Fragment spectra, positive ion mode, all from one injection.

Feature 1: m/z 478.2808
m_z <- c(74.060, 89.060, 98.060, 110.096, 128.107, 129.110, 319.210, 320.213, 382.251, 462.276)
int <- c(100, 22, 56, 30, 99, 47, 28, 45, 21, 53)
assignment <- c("C3H8NO+", NA, "C5H8NO+", "C7H12N+", "C7H14NO+", NA, NA, "C23H28O+•", "C25H34O3+•", NA)
Call: C26H40NO7+; most likely C26H39NO7 as [M+H]+. No structure assigned. tR 7.0 min.

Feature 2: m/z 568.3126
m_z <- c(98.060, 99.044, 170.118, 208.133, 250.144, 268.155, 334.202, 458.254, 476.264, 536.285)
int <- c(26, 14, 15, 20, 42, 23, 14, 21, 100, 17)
assignment <- c("C5H8NO+", "C5H7O2+", "C9H16NO2+", "C12H18NO2+", "C14H20NO3+", "C14H22NO4+", "C19H28NO4+", "C26H36NO6+", "C26H38NO7+ (loss of C3H8O3)", "C28H42NO9+ (loss of CH4O)")
Call: C29H46NO10+; most likely C29H45NO10 as [M+H]+. No structure assigned. tR 7.0 min.

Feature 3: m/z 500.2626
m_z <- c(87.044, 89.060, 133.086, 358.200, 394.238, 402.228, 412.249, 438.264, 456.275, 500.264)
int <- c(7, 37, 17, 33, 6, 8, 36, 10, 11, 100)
assignment <- c("C4H7O2+", NA, NA, NA, "C25H32NO3+", "C23H32NO5+ (loss of C3H7NaO2)", "C25H34NO4+ (loss of CH5NaO3)", NA, NA, "C26H39NNaO7+ (precursor)")
Call: C26H39NNaO7+; most likely C26H39NO7 as [M+Na]+. No structure assigned. A better scan would help confirm this. tR 7.0 min.

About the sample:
Sample origin: Burkholderia
Mass spectrometer: Orbitrap ID-X
Study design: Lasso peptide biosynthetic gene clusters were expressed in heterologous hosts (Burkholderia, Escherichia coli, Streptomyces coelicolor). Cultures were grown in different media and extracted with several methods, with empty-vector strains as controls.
Sample metadata: extract: XAD resin; method: Orbitrap ID-X LC-MS/MS
Title: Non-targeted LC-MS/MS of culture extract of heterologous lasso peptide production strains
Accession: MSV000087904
